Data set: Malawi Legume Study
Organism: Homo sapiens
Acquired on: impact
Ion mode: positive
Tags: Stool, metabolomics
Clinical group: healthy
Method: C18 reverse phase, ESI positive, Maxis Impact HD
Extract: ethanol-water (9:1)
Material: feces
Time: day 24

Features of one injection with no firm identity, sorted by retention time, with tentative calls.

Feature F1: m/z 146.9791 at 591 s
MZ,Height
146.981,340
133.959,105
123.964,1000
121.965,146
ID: Likely inorganic or metal-containing ion.

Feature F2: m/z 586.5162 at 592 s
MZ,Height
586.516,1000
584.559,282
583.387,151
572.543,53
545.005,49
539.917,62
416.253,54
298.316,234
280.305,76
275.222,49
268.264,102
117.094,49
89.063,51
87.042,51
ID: The ion is C36H69NNaO3+. Another ion of the same compound would help confirm this.

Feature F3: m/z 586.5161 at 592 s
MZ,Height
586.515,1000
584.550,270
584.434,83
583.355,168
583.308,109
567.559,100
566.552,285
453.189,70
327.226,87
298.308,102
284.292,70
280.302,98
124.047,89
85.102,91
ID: Ion formula probably C36H69NNaO3+. Another ion of the same compound would help confirm this.

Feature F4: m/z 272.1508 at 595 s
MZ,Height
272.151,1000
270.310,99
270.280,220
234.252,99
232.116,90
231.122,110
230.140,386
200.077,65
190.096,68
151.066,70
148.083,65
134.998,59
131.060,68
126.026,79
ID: Precursor loses C2H2O to 230.140. Low-mass fragments fit 131.060 C8H7N2+.

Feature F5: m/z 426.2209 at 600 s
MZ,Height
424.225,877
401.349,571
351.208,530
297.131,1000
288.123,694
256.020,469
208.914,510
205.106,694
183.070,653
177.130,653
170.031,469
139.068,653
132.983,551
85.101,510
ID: Ion formula probably C24H32N3O2S+.

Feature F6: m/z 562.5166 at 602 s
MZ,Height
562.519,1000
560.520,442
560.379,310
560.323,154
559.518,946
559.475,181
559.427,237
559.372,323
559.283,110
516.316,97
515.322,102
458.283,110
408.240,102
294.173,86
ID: Ion formula probably C36H68NO3+. A better scan would help confirm this.

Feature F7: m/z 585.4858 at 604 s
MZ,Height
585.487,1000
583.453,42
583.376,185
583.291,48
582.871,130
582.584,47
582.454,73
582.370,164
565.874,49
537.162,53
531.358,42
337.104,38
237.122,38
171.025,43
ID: The ion is C36H66NaO4+. A better scan would help confirm this.

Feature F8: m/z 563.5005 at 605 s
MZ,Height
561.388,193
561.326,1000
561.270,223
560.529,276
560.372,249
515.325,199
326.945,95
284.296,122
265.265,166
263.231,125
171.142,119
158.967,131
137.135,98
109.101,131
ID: Ion formula probably C34H68NaO4+. Much of the strong signal is not assigned to this ion.

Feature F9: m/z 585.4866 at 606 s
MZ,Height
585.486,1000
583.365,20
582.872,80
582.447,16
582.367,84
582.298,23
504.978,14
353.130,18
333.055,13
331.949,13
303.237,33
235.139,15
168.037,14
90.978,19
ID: The ion is C36H66NaO4+. A better scan would help confirm this.

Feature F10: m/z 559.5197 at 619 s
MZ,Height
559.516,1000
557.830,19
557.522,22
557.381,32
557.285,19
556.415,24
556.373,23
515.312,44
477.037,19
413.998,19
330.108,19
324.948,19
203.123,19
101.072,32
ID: Ion formula probably C34H68N2NaO2+. Another ion of the same compound would help confirm this.

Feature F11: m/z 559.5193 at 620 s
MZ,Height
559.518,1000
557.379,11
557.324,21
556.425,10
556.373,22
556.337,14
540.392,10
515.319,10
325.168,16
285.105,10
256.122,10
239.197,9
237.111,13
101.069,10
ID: Ion formula probably C34H68N2NaO2+. Another ion of the same compound would help confirm this.

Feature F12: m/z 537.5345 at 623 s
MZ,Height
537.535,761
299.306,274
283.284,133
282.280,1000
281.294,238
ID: [M+H]+ of C34H68N2O2; a weak lead is N-[2-(hexadecanoylamino)ethyl]hexadecanamide, CCCCCCCCCCCCCCCC(=O)NCCNC(=O)CCCCCCCCCCCCCCC or something close to it. Class: Fatty Acyls.
Assigned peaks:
- 537.535 C34H69N2O2+ (precursor)
- 299.306 C18H39N2O+
- 282.280 C18H36NO+
- 281.294 C18H37N2+
Structure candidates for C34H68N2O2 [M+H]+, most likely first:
- N-[2-(hexadecanoylamino)ethyl]hexadecanamide, CCCCCCCCCCCCCCCC(=O)NCCNC(=O)CCCCCCCCCCCCCCC (0.66)
- other (0.34)

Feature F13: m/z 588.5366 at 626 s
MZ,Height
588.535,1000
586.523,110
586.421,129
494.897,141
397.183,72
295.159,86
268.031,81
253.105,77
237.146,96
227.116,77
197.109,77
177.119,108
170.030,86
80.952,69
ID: Ion formula probably C38H70NO3+. A better scan would help confirm this.

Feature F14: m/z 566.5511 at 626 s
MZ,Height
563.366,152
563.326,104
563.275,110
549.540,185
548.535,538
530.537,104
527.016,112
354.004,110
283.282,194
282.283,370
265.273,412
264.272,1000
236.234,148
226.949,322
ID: The ion is C36H72NO3+. Much of the strong signal is not assigned to this ion.

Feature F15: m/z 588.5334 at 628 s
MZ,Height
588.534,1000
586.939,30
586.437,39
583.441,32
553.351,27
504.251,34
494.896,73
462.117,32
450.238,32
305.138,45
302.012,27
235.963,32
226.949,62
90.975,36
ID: Ion formula probably C38H70NO3+. A better scan would help confirm this.

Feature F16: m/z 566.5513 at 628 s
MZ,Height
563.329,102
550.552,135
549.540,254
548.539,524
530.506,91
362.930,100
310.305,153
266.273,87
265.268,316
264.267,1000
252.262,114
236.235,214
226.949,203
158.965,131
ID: C36H72NO3+; most likely C36H71NO3 as [M+H]+. No structure assigned.
